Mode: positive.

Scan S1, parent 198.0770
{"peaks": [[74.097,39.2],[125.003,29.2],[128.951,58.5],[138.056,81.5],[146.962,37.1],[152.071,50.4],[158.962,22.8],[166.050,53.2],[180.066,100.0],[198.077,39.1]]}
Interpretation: Neutral losses: H2O to 180.066, CH4O to 166.050, CH2O2 to 152.071, C2H4O2 to 138.056. Small ions: 152.071 C8H10NO2+, 138.056 C7H8NO2+. Elutes at 100 s.

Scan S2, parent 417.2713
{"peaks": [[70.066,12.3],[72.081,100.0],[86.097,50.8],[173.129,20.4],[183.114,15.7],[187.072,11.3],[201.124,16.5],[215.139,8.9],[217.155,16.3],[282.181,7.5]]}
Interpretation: Likely formula C19H36N4O6 ([M+H]+, ion C19H37N4O6+). Elutes at 112 s.
Annotated peaks: m/z 70.066 C4H8N+; m/z 72.081 C4H10N+; m/z 86.097 C5H12N+; m/z 173.129 C8H17N2O2+; m/z 183.114 C9H15N2O2+; m/z 187.072 C7H11N2O4+; m/z 201.124 C9H17N2O3+; m/z 215.139 C10H19N2O3+; m/z 217.155 C10H21N2O3+; m/z 282.181 C14H24N3O3+ loss of C5H13NO3

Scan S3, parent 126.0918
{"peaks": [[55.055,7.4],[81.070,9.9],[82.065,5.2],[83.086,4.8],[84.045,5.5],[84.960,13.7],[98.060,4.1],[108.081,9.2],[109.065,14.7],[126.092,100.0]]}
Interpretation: Likely formula C7H11NO ([M+H]+, ion C7H12NO+). Elutes at 119 s.
Annotated peaks: m/z 55.055 C4H7+ loss of C3H5NO; m/z 81.070 C6H9+ loss of CH3NO; m/z 82.065 C5H8N+ loss of C2H4O; m/z 83.086 C6H11+ loss of HNCO; m/z 84.045 C4H6NO+ loss of C3H6; m/z 98.060 C5H8NO+ loss of C2H4; m/z 108.081 C7H10N+ loss of H2O; m/z 109.065 C7H9O+ loss of NH3; m/z 126.092 C7H12NO+ (precursor)

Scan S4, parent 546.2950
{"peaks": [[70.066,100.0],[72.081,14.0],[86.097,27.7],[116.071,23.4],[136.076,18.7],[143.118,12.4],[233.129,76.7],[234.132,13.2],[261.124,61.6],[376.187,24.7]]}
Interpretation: [M+H]+ of C27H39N5O7; a weak lead is CC(N)C(=O)NC(C(=O)N1CCCC1C(=O)NC(Cc1ccc(O)cc1)C(=O)N1CCCC1C(=O)O)C(C)C or something close to it. Class: Polypeptides. Elutes at 128 s.
Annotated peaks: m/z 70.066 C4H8N+; m/z 72.081 C4H10N+; m/z 86.097 C5H12N+; m/z 116.071 C5H10NO2+; m/z 136.076 C8H10NO+; m/z 143.118 C7H15N2O+; m/z 233.129 C13H17N2O2+; m/z 261.124 C14H17N2O3+; m/z 376.187 C19H26N3O5+ loss of C8H14N2O2
Possible structures for C27H39N5O7 [M+H]+ (probability): CC(N)C(=O)NC(C(=O)N1CCCC1C(=O)NC(Cc1ccc(O)cc1)C(=O)N1CCCC1C(=O)O)C(C)C 56%; none of these 44%

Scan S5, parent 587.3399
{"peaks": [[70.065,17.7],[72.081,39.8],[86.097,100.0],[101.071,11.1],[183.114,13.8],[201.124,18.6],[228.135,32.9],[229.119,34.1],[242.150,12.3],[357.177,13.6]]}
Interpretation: Tentative composition C26H47N6O9+. Elutes at 141 s.
Annotated peaks: m/z 70.065 C4H8N+; m/z 72.081 C4H10N+; m/z 86.097 C5H12N+; m/z 101.071 C4H9N2O+; m/z 183.114 C9H15N2O2+; m/z 201.124 C9H17N2O3+; m/z 228.135 C10H18N3O3+; m/z 229.119 C10H17N2O4+; m/z 242.150 C11H20N3O3+; m/z 357.177 C15H25N4O6+

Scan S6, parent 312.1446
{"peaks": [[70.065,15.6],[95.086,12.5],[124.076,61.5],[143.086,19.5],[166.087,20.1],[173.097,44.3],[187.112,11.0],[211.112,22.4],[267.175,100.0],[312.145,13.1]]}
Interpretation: The ion is C15H22NO6+. A better scan would help confirm this. Elutes at 161 s.
Annotated peaks: m/z 70.065 C4H8N+; m/z 95.086 C7H11+; m/z 124.076 C7H10NO+ loss of C8H12O5; m/z 143.086 C11H11+ loss of C4H11NO6; m/z 166.087 C9H12NO2+ loss of C6H10O4; m/z 173.097 C12H13O+ loss of C3H9NO5; m/z 187.112 C13H15O+ loss of C2H7NO5; m/z 312.145 C15H22NO6+ (precursor)
Possible structures for C15H21NO6 [M+H]+ (probability): Domoic acid, CC(=CC=CC(C)C(=O)O)C1CNC(C(=O)O)C1CC(=O)O 13%; none of these 87%

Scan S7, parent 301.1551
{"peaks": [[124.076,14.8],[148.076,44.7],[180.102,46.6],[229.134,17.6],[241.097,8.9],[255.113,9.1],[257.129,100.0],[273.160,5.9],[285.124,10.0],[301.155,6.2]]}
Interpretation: Likely formula C17H20N2O3 ([M+H]+, ion C17H21N2O3+). Elutes at 176 s.
Annotated peaks: m/z 124.076 C7H10NO+ loss of C10H11NO2; m/z 148.076 C9H10NO+ loss of C8H11NO2; m/z 180.102 C10H14NO2+ loss of C7H7NO; m/z 229.134 C14H17N2O+ loss of C3H4O2; m/z 241.097 C14H13N2O2+ loss of C3H8O; m/z 255.113 C15H15N2O2+ loss of C2H6O; m/z 257.129 C15H17N2O2+ loss of C2H4O; m/z 273.160 C16H21N2O2+ loss of CO; m/z 285.124 C16H17N2O3+ loss of CH4; m/z 301.155 C17H21N2O3+ (precursor)

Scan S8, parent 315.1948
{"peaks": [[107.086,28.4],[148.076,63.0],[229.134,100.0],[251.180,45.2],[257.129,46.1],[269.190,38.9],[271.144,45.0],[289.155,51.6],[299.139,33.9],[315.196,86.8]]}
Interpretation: The ion is C20H27O3+. Elutes at 180 s.
Annotated peaks: m/z 107.086 C8H11+; m/z 251.180 C19H23+ loss of CH2O2 + H2O; m/z 269.190 C19H25O+ loss of CH2O2; m/z 315.196 C20H27O3+ (precursor)

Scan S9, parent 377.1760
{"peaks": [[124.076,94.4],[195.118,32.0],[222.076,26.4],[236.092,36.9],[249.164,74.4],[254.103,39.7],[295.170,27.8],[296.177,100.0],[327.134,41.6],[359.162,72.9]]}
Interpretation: Small ions: 124.076 C7H10NO+. Elutes at 189 s.

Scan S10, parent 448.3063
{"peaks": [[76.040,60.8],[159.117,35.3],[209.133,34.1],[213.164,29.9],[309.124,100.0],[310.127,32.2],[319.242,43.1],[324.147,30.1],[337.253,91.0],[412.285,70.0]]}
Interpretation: Tentatively glycocholic acid, CC(CCC(=O)NCC(=O)O)C1CCC2C3C(O)CC4CC(O)CCC4(C)C3CC(O)C12C (C26H43NO6, [M+H-H2O]+). Class: Steroids and steroid derivatives. Elutes at 202 s.
Annotated peaks: m/z 76.040 C2H6NO2+; m/z 159.117 C12H15+; m/z 209.133 C16H17+; m/z 213.164 C16H21+; m/z 319.242 C24H31+ loss of C2H11NO5; m/z 337.253 C24H33O+ loss of C2H9NO4; m/z 412.285 C26H38NO3+ loss of 2 H2O
Possible structures for C26H43NO6 [M+H-H2O]+ (probability): glycocholic acid, CC(CCC(=O)NCC(=O)O)C1CCC2C3C(O)CC4CC(O)CCC4(C)C3CC(O)C12C 59%; CC(CCC(=O)NCC(=O)O)C1CCC2C3(O)CCC4CC(O)CCC4(C)C3CC(O)C12C 5%; none of these 36%

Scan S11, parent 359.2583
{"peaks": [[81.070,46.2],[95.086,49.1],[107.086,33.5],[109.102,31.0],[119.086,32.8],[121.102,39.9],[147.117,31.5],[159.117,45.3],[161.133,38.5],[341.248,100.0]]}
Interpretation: Neutral losses: H2O to 341.248. Small ions: 161.133 C12H17+, 159.117 C12H15+, 147.117 C11H15+, 121.102 C9H13+, 119.086 C9H11+, 109.102 C8H13+, 107.086 C8H11+, 95.086 C7H11+, 81.070 C6H9+. Elutes at 211 s.

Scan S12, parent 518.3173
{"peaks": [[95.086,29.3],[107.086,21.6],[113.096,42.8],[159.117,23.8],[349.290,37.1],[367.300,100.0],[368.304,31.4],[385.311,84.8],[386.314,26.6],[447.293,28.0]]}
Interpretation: The ion is C26H48NO7S+. Class: Steroids and steroid derivatives. Elutes at 252 s.
Annotated peaks: m/z 95.086 C7H11+; m/z 107.086 C8H11+; m/z 113.096 C7H13O+; m/z 159.117 C12H15+

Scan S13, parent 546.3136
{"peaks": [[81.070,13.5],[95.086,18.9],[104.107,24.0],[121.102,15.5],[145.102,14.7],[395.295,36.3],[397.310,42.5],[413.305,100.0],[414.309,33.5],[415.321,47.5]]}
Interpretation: Tentative composition C24H44N5O9+. This spectrum alone may not be enough to confirm it. Elutes at 271 s.

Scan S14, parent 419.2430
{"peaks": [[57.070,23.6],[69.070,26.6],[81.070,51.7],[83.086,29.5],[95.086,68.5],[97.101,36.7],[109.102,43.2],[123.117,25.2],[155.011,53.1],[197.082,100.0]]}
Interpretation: Tentative composition C24H35O6+. Elutes at 319 s.
Annotated peaks: m/z 57.070 C4H9+; m/z 69.070 C5H9+; m/z 81.070 C6H9+; m/z 83.086 C6H11+; m/z 95.086 C7H11+; m/z 97.101 C7H13+; m/z 109.102 C8H13+; m/z 123.117 C9H15+; m/z 197.082 C10H13O4+

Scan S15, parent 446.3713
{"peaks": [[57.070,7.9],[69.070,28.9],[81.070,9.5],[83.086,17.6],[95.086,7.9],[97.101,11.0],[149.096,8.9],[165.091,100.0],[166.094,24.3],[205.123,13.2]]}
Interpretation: Likely formula C29H48O3 ([M+H]+, ion C29H49O3+). Class: Prenol lipids. What was isolated is the M+1 isotope of that ion. Elutes at 342 s.

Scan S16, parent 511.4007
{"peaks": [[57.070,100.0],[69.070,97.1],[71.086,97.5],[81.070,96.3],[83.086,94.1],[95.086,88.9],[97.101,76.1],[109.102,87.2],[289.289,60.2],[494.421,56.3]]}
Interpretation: Tentative composition C30H55O6+. Elutes at 354 s.
Annotated peaks: m/z 57.070 C4H9+; m/z 69.070 C5H9+; m/z 71.086 C5H11+; m/z 81.070 C6H9+; m/z 83.086 C6H11+; m/z 95.086 C7H11+; m/z 97.101 C7H13+; m/z 109.102 C8H13+; m/z 289.289 C21H37+

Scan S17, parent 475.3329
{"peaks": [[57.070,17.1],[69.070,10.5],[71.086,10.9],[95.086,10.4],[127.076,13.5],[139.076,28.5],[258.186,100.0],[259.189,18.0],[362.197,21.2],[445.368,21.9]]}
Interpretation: Small ions: 139.076 C8H11O2+, 127.076 C7H11O2+, 95.086 C7H11+, 71.086 C5H11+, 69.070 C5H9+, 57.070 C4H9+. Formula candidates: C31H43N2O2+ 0.13. Elutes at 355 s.

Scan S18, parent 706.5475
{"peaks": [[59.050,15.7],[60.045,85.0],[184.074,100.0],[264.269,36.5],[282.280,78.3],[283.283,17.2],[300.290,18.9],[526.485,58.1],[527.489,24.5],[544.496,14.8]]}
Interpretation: Neutral losses: C6H10O5 to 544.496, C6H12O6 to 526.485. Small ions: 60.045 C2H6NO+, 59.050 C3H7O+. Elutes at 359 s.

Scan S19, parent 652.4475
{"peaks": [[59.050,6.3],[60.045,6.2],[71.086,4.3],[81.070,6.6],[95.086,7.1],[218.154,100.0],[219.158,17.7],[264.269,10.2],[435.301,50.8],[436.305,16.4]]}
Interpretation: Small ions: 95.086 C7H11+, 81.070 C6H9+, 60.045 C2H6NO+, 59.050 C3H7O+. Formula candidates: C33H66NO9S+ 0.09. Elutes at 361 s.

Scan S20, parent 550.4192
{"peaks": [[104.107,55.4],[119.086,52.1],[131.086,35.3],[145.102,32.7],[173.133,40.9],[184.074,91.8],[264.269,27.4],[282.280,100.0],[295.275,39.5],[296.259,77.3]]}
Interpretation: Small ions: 173.133 C13H17+, 145.102 C11H13+, 131.086 C10H11+, 119.086 C9H11+, 104.107 C5H14NO+. Elutes at 389 s.

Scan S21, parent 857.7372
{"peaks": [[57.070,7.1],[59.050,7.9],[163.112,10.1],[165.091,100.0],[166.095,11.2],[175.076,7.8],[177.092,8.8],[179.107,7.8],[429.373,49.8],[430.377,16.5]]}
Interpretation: Tentative composition C58H97O4+. This ion alone may not settle the call. Elutes at 416 s.
Annotated peaks: m/z 57.070 C4H9+; m/z 59.050 C3H7O+; m/z 163.112 C11H15O+; m/z 165.091 C10H13O2+; m/z 175.076 C11H11O2+; m/z 177.092 C11H13O2+; m/z 179.107 C11H15O2+; m/z 429.373 C29H49O2+

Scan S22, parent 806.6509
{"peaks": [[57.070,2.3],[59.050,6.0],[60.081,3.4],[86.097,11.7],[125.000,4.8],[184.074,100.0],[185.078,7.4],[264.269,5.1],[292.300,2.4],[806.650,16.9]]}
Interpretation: Small ions: 86.097 C5H12N+, 59.050 C3H7O+. Elutes at 441 s.

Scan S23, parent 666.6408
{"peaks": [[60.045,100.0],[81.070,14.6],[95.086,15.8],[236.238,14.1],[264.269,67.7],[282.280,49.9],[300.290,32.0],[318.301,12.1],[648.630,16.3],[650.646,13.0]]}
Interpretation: A weak lead: Cer 42:1;O3, C42H83NO4, [M+H]+. Elutes at 449 s.
Annotated peaks: m/z 60.045 C2H6NO+; m/z 81.070 C6H9+; m/z 95.086 C7H11+; m/z 236.238 C16H30N+; m/z 264.269 C18H34N+; m/z 282.280 C18H36NO+; m/z 300.290 C18H38NO2+; m/z 318.301 C18H40NO3+; m/z 648.630 C42H82NO3+ loss of H2O

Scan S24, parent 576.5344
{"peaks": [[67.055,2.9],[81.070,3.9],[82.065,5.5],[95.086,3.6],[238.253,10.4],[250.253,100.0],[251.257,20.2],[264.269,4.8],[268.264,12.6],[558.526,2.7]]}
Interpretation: A weak lead: Cer 37:2;O3, C37H71NO4, [M+H-H2O]+. Elutes at 452 s.
Annotated peaks: m/z 82.065 C5H8N+; m/z 238.253 C16H32N+; m/z 250.253 C17H32N+; m/z 264.269 C18H34N+; m/z 268.264 C17H34NO+

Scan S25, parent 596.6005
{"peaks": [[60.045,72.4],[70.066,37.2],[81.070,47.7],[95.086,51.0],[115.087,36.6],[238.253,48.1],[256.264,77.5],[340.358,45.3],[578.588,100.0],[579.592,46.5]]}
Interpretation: Likely formula C38H77NO3 ([M+H]+, ion C38H78NO3+). Class: Sphingolipids. Elutes at 457 s.
Annotated peaks: m/z 60.045 C2H6NO+; m/z 70.066 C4H8N+; m/z 81.070 C6H9+; m/z 95.086 C7H11+; m/z 238.253 C16H32N+; m/z 256.264 C16H34NO+; m/z 340.358 C22H46NO+; m/z 578.588 C38H76NO2+ loss of H2O

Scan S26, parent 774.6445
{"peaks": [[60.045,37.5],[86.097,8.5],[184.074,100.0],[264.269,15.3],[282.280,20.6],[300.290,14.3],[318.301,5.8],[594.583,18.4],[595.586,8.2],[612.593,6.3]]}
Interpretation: Neutral losses: C6H12O6 to 594.583. Small ions: 86.097 C5H12N+, 60.045 C2H6NO+. Elutes at 459 s.

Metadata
Organism or sample type: Mus musculus
Acquired on: Q-Exactive
Sample: genotype: Apoe knockout; material: feces
Title: ApoEKO IHC mousegut
